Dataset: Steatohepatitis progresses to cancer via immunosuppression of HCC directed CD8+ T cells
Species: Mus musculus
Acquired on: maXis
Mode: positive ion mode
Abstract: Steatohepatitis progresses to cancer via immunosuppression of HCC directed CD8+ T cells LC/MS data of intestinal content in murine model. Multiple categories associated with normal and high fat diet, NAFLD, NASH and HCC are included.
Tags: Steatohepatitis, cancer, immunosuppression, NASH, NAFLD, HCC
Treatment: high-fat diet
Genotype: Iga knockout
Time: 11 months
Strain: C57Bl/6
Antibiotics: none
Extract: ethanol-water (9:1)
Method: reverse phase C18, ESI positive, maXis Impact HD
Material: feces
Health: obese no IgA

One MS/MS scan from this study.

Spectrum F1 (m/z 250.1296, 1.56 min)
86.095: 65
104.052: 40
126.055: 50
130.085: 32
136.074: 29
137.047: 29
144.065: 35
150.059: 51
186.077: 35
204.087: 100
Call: Best ion formula, uncertain: C10H20NO6+. A better scan would help confirm this.
